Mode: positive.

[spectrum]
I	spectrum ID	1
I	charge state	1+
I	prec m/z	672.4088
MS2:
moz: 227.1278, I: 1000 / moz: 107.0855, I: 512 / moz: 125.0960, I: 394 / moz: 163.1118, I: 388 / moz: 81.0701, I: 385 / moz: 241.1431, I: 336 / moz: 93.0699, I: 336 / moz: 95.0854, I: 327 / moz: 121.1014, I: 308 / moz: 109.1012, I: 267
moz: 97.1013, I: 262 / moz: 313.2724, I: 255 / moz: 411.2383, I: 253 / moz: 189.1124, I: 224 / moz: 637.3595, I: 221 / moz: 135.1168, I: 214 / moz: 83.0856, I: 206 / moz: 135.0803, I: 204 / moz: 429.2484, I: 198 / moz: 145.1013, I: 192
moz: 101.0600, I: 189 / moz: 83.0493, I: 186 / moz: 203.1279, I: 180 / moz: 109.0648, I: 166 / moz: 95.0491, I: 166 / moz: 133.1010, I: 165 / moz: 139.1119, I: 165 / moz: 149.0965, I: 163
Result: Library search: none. Tentative formulas, best first: C31H63NO12P+, score 0.33. Low-mass fragments fit 163.1118 C11H15O+, 149.0965 C10H13O+, 145.1013 C11H13+, 139.1119 C9H15O+, 135.1168 C10H15+, 133.1010 C10H13+, 109.1012 C8H13+, 109.0648 C7H9O+, 107.0855 C8H11+, 101.0600 C5H9O2+, 97.1013 C7H13+, 95.0854 C7H11+, 95.0491 C6H7O+, 93.0699 C7H9+, 83.0856 C6H11+, 83.0493 C5H7O+, 81.0701 C6H9+. Eluted at 5.7 min.

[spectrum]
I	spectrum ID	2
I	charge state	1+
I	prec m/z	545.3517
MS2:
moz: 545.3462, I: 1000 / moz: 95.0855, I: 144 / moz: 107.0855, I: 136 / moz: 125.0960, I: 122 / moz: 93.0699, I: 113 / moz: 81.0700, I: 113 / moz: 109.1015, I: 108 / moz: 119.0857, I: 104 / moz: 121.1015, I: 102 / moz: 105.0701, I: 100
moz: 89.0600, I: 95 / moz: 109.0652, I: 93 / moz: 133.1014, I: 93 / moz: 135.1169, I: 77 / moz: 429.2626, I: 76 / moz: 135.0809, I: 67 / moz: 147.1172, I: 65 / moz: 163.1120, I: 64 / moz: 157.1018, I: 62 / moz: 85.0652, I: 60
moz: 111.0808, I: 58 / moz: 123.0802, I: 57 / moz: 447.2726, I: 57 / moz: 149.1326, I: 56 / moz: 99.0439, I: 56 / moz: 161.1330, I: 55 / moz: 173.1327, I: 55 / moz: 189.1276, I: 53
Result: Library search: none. Tentative formulas, best first: C29H53O7S+, score 0.65. The first would be C29H52O7S as [M+H]+. Under C29H53O7S+: assigned ions: 189.1276 C13H17O+, 173.1327 C13H17+, 163.1120 C11H15O+, 161.1330 C12H17+, 157.1018 C12H13+, 149.1326 C11H17+, 147.1172 C11H15+, 135.1169 C10H15+, 133.1014 C10H13+, 123.0802 C8H11O+, 119.0857 C9H11+, 111.0808 C7H11O+, 109.1015 C8H13+, 109.0652 C7H9O+, 107.0855 C8H11+, 105.0701 C8H9+, 99.0439 C5H7O2+, 95.0855 C7H11+, 93.0699 C7H9+, 85.0652 C5H9O+, 81.0700 C6H9+. Eluted at 5.8 min.

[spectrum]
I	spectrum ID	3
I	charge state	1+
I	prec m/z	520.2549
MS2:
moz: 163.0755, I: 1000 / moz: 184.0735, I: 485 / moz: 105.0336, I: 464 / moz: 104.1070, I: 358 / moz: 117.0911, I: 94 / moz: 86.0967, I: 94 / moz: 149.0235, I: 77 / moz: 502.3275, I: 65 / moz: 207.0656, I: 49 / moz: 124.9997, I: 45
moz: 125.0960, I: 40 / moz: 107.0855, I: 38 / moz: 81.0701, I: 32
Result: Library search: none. Tentative formulas, best first: C27H38NO9+, score 0.81. Under C27H38NO9+: fragment formulas: 207.0656 C11H11O4+, 163.0755 C10H11O2+, 149.0235 C8H5O3+, 117.0911 C6H13O2+, 105.0336 C7H5O+. Eluted at 5.7 min.

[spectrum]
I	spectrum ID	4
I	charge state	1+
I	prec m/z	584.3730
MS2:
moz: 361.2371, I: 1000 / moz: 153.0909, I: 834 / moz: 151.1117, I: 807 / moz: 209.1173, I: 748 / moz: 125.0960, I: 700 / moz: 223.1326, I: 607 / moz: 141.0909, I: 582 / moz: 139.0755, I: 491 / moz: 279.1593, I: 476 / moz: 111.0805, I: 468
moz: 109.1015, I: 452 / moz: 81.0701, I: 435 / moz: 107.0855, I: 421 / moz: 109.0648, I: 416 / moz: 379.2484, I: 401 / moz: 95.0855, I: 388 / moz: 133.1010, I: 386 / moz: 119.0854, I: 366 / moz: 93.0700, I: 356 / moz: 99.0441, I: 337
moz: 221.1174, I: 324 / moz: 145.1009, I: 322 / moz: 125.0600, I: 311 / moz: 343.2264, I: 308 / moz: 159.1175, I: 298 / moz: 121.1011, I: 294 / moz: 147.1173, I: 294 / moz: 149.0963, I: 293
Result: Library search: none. Tentative formulas, best first: C38H50NO4+, score 0.31. Low-mass fragments fit 159.1175 C12H15+, 151.1117 C10H15O+, 149.0963 C10H13O+, 147.1173 C11H15+, 145.1009 C11H13+, 141.0909 C8H13O2+, 133.1010 C10H13+, 125.0600 C7H9O2+, 119.0854 C9H11+, 111.0805 C7H11O+, 109.1015 C8H13+, 109.0648 C7H9O+, 107.0855 C8H11+, 99.0441 C5H7O2+, 95.0855 C7H11+, 93.0700 C7H9+, 81.0701 C6H9+. Eluted at 5.7 min.

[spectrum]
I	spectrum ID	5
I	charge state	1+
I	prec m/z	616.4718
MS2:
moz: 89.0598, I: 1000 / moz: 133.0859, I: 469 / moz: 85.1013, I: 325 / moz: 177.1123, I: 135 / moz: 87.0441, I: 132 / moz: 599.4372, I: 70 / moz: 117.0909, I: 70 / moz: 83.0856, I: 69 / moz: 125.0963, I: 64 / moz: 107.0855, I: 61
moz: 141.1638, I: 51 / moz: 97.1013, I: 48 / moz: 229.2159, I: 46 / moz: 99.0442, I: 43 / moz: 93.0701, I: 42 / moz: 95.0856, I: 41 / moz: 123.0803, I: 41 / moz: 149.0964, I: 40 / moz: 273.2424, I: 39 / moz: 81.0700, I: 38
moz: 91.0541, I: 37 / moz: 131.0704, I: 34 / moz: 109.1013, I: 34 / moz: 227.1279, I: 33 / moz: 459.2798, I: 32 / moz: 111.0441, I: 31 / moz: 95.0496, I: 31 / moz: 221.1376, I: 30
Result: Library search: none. No confident formula. Low-mass fragments fit 141.1638 C10H21+, 133.0859 C6H13O3+, 117.0909 C6H13O2+, 107.0855 C8H11+, 89.0598 C4H9O2+, 87.0441 C4H7O2+, 85.1013 C6H13+, 83.0856 C6H11+. Eluted at 5.8 min.

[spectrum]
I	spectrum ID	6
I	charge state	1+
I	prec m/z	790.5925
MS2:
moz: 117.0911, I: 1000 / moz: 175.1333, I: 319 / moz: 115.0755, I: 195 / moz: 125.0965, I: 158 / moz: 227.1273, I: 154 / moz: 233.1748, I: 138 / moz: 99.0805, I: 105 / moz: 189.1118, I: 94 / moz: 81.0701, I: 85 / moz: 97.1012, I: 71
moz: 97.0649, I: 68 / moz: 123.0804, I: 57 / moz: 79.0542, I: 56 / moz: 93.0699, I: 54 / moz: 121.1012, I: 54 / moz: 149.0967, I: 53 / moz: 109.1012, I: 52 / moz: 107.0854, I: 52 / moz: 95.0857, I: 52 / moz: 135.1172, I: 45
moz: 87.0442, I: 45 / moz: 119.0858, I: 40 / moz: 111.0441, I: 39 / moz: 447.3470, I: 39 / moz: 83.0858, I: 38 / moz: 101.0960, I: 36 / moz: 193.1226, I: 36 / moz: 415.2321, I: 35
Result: Tentatively CC(O)COC(C)COC(C)COC(C)COC(C)COC(C)COC(C)COC(C)COC(C)COC(C)COC(C)COC(C)COC(C)CO (C39H80O14, [M+NH4]+). Class: Organooxygen compounds. A better scan would help confirm this. (p = 0.63). Eluted at 5.8 min.
Peak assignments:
  79.0542 C6H7+
  81.0701 C6H9+
  87.0442 C4H7O2+
  93.0699 C7H9+
  95.0857 C7H11+
  97.0649 C6H9O+
  97.1012 C7H13+
  99.0805 C6H11O+
  107.0854 C8H11+
  109.1012 C8H13+
  115.0755 C6H11O2+
  117.0911 C6H13O2+
  123.0804 C8H11O+
  135.1172 C10H15+
  149.0967 C10H13O+
  175.1333 C9H19O3+
  189.1118 C9H17O4+
  227.1273 C12H19O4+
  233.1748 C12H25O4+
Ranked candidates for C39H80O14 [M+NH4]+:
  0.63 CC(O)COC(C)COC(C)COC(C)COC(C)COC(C)COC(C)COC(C)COC(C)COC(C)COC(C)COC(C)COC(C)CO
  0.37 other

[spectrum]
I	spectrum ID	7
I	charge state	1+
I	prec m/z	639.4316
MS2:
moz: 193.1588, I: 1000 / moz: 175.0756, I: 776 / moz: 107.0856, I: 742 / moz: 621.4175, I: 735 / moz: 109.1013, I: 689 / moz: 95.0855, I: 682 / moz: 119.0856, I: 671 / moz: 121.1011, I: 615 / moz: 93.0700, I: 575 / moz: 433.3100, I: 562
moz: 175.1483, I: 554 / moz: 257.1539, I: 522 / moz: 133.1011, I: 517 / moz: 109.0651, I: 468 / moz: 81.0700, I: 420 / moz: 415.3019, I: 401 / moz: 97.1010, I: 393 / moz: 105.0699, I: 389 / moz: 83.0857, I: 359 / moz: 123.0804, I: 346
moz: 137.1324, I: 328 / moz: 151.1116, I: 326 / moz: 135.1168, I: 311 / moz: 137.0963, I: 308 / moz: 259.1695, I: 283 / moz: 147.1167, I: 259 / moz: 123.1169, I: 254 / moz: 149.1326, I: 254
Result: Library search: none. No confident formula. Low-mass fragments fit 151.1116 C10H15O+, 149.1326 C11H17+, 147.1167 C11H15+, 137.1324 C10H17+, 137.0963 C9H13O+, 135.1168 C10H15+, 133.1011 C10H13+, 123.1169 C9H15+, 123.0804 C8H11O+, 119.0856 C9H11+, 109.1013 C8H13+, 109.0651 C7H9O+, 107.0856 C8H11+, 105.0699 C8H9+, 97.1010 C7H13+, 95.0855 C7H11+, 93.0700 C7H9+, 83.0857 C6H11+, 81.0700 C6H9+. Eluted at 5.7 min.

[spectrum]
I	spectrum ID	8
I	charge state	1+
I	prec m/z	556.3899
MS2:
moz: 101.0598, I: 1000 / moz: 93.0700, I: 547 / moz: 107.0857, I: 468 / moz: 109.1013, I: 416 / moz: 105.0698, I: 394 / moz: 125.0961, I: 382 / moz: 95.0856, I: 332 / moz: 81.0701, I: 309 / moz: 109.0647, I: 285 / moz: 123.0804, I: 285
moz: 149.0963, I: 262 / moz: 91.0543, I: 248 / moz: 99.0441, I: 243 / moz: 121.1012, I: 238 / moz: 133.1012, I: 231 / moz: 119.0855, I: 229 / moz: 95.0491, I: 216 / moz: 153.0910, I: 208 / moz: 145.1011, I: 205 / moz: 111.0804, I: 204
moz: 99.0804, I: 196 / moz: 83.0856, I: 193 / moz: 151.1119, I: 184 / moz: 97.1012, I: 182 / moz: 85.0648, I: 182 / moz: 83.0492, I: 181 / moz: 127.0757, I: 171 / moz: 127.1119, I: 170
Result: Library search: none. Tentative formulas, best first: C36H50N3O2+, score 0.27. Low-mass fragments fit 151.1119 C10H15O+, 149.0963 C10H13O+, 145.1011 C11H13+, 133.1012 C10H13+, 127.1119 C8H15O+, 127.0757 C7H11O2+, 123.0804 C8H11O+, 119.0855 C9H11+, 111.0804 C7H11O+, 109.1013 C8H13+, 109.0647 C7H9O+, 107.0857 C8H11+, 105.0698 C8H9+, 101.0598 C5H9O2+, 99.0804 C6H11O+, 99.0441 C5H7O2+, 97.1012 C7H13+, 95.0856 C7H11+, 95.0491 C6H7O+, 93.0700 C7H9+, 91.0543 C7H7+, 85.0648 C5H9O+, 83.0856 C6H11+, 83.0492 C5H7O+, 81.0701 C6H9+. Eluted at 5.7 min.

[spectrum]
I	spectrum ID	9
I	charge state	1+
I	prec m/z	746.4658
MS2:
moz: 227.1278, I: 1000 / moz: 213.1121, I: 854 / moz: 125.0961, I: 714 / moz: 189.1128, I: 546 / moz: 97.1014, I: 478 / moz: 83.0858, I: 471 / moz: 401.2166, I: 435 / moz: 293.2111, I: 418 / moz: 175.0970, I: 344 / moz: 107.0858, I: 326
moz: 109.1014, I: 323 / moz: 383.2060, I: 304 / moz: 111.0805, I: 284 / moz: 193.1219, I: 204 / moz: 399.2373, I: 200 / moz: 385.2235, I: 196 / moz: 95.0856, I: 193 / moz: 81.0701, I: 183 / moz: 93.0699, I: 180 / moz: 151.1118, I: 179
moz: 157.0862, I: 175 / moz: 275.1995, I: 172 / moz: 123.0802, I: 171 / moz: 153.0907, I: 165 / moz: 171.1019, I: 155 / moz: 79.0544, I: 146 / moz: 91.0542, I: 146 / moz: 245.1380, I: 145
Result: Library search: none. No confident formula. Low-mass fragments fit 171.1019 C9H15O3+, 157.0862 C8H13O3+, 151.1118 C10H15O+, 111.0805 C7H11O+, 109.1014 C8H13+, 107.0858 C8H11+, 97.1014 C7H13+, 95.0856 C7H11+, 93.0699 C7H9+, 91.0542 C7H7+, 83.0858 C6H11+, 81.0701 C6H9+, 79.0544 C6H7+. Eluted at 5.6 min.

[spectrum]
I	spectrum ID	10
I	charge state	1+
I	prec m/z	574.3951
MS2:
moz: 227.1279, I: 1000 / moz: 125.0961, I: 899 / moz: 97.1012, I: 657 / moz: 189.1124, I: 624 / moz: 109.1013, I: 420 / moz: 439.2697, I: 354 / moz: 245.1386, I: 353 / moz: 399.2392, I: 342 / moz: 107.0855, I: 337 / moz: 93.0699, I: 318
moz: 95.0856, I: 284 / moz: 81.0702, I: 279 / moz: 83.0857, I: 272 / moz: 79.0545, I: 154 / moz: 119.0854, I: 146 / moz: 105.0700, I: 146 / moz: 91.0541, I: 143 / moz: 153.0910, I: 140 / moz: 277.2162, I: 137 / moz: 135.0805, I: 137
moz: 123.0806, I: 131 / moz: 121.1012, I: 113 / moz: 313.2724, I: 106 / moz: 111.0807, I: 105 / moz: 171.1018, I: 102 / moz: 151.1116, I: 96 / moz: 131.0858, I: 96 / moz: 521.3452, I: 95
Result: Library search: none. Tentative formulas, best first: C30H56NO9+, score 0.78. Under C30H56NO9+: assigned ions: 521.3452 C30H49O7+, 399.2392 C21H35O7+, 313.2724 C19H37O3+, 277.2162 C18H29O2+, 245.1386 C12H21O5+, 227.1279 C12H19O4+, 189.1124 C9H17O4+, 171.1018 C9H15O3+, 153.0910 C9H13O2+, 151.1116 C10H15O+, 131.0858 C10H11+, 123.0806 C8H11O+, 119.0854 C9H11+, 111.0807 C7H11O+, 109.1013 C8H13+, 107.0855 C8H11+, 105.0700 C8H9+, 97.1012 C7H13+, 95.0856 C7H11+, 93.0699 C7H9+, 91.0541 C7H7+, 83.0857 C6H11+, 81.0702 C6H9+, 79.0545 C6H7+. Eluted at 5.7 min.

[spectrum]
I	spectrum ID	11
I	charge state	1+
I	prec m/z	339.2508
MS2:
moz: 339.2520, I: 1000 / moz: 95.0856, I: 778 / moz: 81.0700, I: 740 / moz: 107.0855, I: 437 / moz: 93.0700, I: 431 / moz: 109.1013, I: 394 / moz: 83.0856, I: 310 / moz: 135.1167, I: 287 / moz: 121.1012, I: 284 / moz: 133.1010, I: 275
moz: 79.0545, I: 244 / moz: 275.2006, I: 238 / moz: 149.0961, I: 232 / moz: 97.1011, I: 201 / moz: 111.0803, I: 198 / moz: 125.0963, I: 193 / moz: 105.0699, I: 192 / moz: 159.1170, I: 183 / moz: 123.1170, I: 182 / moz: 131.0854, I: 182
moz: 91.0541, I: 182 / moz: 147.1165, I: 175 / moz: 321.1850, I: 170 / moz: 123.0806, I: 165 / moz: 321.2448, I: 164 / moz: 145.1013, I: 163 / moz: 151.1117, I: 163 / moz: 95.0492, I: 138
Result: Best ion formula, uncertain: C18H36NaO4+. Another ion of the same compound would help confirm this. (p = 0.72). Eluted at 5.8 min.
Peak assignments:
  79.0545 C6H7+
  81.0700 C6H9+
  83.0856 C6H11+
  91.0541 C7H7+
  93.0700 C7H9+
  95.0492 C6H7O+
  95.0856 C7H11+
  97.1011 C7H13+
  105.0699 C8H9+
  107.0855 C8H11+
  109.1013 C8H13+
  111.0803 C7H11O+
  123.0806 C8H11O+
  123.1170 C9H15+
  131.0854 C10H11+
  133.1010 C10H13+
  135.1167 C10H15+
  145.1013 C11H13+
  147.1165 C11H15+
  149.0961 C10H13O+
  151.1117 C10H15O+
  159.1170 C12H15+
  339.2520 C18H36NaO4+ (precursor)

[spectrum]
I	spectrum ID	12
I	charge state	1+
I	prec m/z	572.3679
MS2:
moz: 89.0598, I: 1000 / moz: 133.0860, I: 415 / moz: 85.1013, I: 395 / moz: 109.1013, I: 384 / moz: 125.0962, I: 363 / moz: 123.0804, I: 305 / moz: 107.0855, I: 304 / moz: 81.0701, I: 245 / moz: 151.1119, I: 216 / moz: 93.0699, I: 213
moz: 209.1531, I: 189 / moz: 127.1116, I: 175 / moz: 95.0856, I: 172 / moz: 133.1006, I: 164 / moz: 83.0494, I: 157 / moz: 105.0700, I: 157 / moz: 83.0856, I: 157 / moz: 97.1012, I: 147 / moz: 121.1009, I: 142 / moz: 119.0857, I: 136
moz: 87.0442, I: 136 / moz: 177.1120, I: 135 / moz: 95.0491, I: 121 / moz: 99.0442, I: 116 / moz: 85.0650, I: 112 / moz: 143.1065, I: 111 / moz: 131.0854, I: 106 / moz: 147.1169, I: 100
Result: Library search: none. Tentative formulas, best first: C28H56NNaO7P+, score 0.09. Low-mass fragments fit 151.1119 C10H15O+, 147.1169 C11H15+, 143.1065 C8H15O2+, 133.1006 C10H13+, 133.0860 C6H13O3+, 131.0854 C10H11+, 127.1116 C8H15O+, 123.0804 C8H11O+, 119.0857 C9H11+, 109.1013 C8H13+, 107.0855 C8H11+, 105.0700 C8H9+, 99.0442 C5H7O2+, 97.1012 C7H13+, 95.0856 C7H11+, 95.0491 C6H7O+, 93.0699 C7H9+, 89.0598 C4H9O2+, 87.0442 C4H7O2+, 85.1013 C6H13+, 85.0650 C5H9O+, 83.0856 C6H11+, 83.0494 C5H7O+, 81.0701 C6H9+. Eluted at 5.7 min.

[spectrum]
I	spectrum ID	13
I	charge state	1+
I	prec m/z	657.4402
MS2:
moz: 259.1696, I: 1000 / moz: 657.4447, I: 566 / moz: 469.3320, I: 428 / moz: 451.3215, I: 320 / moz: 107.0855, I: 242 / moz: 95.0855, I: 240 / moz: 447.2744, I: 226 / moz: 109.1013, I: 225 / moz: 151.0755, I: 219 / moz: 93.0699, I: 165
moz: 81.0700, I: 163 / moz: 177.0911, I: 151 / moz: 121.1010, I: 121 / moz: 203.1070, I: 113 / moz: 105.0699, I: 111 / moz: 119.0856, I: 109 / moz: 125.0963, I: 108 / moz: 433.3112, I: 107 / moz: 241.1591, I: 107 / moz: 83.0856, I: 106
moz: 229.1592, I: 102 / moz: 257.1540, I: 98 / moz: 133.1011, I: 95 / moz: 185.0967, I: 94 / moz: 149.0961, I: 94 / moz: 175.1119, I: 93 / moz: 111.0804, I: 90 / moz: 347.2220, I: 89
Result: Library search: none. No confident formula. Low-mass fragments fit 149.0961 C10H13O+, 133.1011 C10H13+, 119.0856 C9H11+, 111.0804 C7H11O+, 109.1013 C8H13+, 107.0855 C8H11+, 105.0699 C8H9+, 95.0855 C7H11+, 93.0699 C7H9+, 83.0856 C6H11+, 81.0700 C6H9+. Eluted at 5.7 min.

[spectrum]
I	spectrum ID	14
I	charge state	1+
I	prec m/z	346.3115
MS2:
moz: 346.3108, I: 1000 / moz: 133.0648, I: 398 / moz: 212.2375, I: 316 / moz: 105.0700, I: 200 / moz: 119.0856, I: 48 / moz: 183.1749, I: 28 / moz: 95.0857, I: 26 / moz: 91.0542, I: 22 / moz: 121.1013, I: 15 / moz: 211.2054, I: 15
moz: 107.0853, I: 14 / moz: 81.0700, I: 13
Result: Likely formula C23H40NO ([M]+, ion C23H40NO+). (p = 0.76). Eluted at 5.6 min.
Peak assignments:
  91.0542 C7H7+
  95.0857 C7H11+
  105.0700 C8H9+
  119.0856 C9H11+
  133.0648 C9H9O+
  183.1749 C12H23O+
  212.2375 C14H30N+
  346.3108 C23H40NO+ (precursor)
Ranked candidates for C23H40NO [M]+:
  0.18 CCCCCCCCCCCC[N+](C)(C)Cc1ccc(C(C)=O)cc1 (in silico)
  0.82 other

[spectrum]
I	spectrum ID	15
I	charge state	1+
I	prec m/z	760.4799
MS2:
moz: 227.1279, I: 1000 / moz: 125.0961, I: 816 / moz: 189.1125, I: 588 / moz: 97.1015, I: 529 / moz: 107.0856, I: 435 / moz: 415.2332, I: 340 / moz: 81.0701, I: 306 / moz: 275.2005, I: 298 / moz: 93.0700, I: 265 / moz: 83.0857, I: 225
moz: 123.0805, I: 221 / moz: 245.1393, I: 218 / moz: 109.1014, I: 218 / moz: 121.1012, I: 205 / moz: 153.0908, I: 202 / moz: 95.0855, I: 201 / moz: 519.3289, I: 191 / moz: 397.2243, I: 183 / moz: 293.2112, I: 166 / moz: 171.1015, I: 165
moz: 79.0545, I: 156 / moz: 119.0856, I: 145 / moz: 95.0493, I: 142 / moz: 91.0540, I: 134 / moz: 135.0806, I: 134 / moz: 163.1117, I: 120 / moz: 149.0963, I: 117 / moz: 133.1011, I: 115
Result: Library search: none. No confident formula. Low-mass fragments fit 171.1015 C9H15O3+, 163.1117 C11H15O+, 149.0963 C10H13O+, 133.1011 C10H13+, 123.0805 C8H11O+, 119.0856 C9H11+, 109.1014 C8H13+, 107.0856 C8H11+, 97.1015 C7H13+, 95.0855 C7H11+, 95.0493 C6H7O+, 93.0700 C7H9+, 91.0540 C7H7+, 83.0857 C6H11+, 81.0701 C6H9+, 79.0545 C6H7+. Eluted at 5.7 min.

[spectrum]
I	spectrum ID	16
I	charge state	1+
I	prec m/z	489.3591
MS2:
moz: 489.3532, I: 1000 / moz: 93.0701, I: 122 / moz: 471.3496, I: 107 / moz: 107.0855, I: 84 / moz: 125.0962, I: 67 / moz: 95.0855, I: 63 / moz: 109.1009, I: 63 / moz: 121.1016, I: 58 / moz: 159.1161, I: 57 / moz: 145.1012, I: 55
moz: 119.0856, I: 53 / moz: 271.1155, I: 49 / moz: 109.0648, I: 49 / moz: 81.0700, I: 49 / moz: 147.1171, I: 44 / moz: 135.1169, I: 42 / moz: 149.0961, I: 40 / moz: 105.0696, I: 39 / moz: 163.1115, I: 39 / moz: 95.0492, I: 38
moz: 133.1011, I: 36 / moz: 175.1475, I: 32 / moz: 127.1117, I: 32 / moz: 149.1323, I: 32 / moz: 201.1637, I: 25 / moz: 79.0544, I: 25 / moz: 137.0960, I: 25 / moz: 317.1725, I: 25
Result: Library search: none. Tentative formulas, best first: C31H45N4O+, score 0.12; C27H53O5S+, score 0.09. Neutral losses: H2O to 471.3496. Low-mass fragments fit 149.1323 C11H17+, 149.0961 C10H13O+, 147.1171 C11H15+, 145.1012 C11H13+, 137.0960 C9H13O+, 135.1169 C10H15+, 133.1011 C10H13+, 127.1117 C8H15O+, 119.0856 C9H11+, 109.1009 C8H13+, 109.0648 C7H9O+, 107.0855 C8H11+, 105.0696 C8H9+, 95.0855 C7H11+, 95.0492 C6H7O+, 93.0701 C7H9+, 81.0700 C6H9+, 79.0544 C6H7+. Eluted at 5.7 min.

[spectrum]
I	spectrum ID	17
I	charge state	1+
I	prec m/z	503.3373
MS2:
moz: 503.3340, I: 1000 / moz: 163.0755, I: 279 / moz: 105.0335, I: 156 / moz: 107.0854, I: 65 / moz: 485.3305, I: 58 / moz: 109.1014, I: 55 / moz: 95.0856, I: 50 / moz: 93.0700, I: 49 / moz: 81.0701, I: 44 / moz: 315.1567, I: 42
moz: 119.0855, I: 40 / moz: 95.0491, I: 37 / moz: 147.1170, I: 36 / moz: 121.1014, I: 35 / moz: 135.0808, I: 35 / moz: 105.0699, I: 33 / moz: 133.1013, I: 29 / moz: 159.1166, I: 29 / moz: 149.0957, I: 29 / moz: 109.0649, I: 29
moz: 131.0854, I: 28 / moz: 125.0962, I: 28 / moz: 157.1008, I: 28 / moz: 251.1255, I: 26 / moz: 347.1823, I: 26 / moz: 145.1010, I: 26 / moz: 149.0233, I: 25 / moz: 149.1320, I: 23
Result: Best ion formula, uncertain: C30H47O6+. A better scan would help confirm this. (p = 0.85). Eluted at 5.6 min.
Peak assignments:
  81.0701 C6H9+
  93.0700 C7H9+
  95.0491 C6H7O+
  95.0856 C7H11+
  105.0335 C7H5O+
  105.0699 C8H9+
  107.0854 C8H11+
  109.0649 C7H9O+
  109.1014 C8H13+
  119.0855 C9H11+
  131.0854 C10H11+
  133.1013 C10H13+
  145.1010 C11H13+
  147.1170 C11H15+
  149.0233 C8H5O3+
  149.0957 C10H13O+
  149.1320 C11H17+
  157.1008 C12H13+
  159.1166 C12H15+
  163.0755 C10H11O2+
  503.3340 C30H47O6+ (precursor)

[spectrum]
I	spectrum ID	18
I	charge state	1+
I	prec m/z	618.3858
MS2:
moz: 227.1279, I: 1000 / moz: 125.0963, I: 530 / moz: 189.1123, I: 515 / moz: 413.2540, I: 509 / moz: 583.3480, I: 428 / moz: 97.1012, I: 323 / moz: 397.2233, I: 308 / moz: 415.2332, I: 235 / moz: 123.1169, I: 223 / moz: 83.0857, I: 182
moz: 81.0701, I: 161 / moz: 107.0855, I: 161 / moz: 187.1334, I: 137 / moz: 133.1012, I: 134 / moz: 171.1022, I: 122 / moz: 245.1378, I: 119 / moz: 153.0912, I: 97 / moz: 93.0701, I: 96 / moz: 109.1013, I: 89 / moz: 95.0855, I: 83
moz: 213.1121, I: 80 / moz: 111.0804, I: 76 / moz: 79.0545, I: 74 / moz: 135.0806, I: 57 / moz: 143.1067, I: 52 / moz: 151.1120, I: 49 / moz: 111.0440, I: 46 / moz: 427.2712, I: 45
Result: Best ion formula, uncertain: C31H56NO11+. Eluted at 5.6 min.
Peak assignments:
  79.0545 C6H7+
  81.0701 C6H9+
  83.0857 C6H11+
  93.0701 C7H9+
  95.0855 C7H11+
  97.1012 C7H13+
  107.0855 C8H11+
  109.1013 C8H13+
  111.0440 C6H7O2+
  111.0804 C7H11O+
  123.1169 C9H15+
  133.1012 C10H13+
  143.1067 C8H15O2+
  151.1120 C10H15O+
  153.0912 C9H13O2+
  171.1022 C9H15O3+
  187.1334 C10H19O3+
  189.1123 C9H17O4+
  213.1121 C11H17O4+
  227.1279 C12H19O4+
  245.1378 C12H21O5+
  397.2233 C21H33O7+
  413.2540 C22H37O7+
  415.2332 C21H35O8+
  583.3480 C31H51O10+ (loss of H2O + NH3)

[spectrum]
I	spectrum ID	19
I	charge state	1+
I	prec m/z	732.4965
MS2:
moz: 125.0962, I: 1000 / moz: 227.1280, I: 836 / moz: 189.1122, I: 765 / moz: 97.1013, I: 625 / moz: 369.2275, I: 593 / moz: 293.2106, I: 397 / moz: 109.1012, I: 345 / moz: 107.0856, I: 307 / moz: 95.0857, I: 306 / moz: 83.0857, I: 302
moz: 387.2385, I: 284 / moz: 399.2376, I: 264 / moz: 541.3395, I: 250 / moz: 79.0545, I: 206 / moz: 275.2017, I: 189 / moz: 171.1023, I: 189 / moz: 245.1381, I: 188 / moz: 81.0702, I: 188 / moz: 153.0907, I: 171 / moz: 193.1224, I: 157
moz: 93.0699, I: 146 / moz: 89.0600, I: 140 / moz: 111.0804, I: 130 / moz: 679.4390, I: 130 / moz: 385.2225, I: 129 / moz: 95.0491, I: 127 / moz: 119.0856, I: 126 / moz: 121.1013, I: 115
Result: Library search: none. Tentative formulas, best first: C42H71NO7P+, score 0.58. The first would be C42H70NO7P as [M+H]+. Under C42H71NO7P+: assigned ions: 293.2106 C18H29O3+, 275.2017 C18H27O2+, 227.1280 C12H19O4+, 193.1224 C12H17O2+, 189.1122 C9H17O4+, 171.1023 C9H15O3+, 153.0907 C9H13O2+, 119.0856 C9H11+, 111.0804 C7H11O+, 109.1012 C8H13+, 107.0856 C8H11+, 97.1013 C7H13+, 95.0857 C7H11+, 95.0491 C6H7O+, 93.0699 C7H9+, 83.0857 C6H11+, 81.0702 C6H9+, 79.0545 C6H7+. Eluted at 5.7 min.

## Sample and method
Organism listed for the study: Homo sapiens
Acquired on: Q Exactive
Sample: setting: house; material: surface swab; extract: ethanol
Data set: Homechem LCMS data
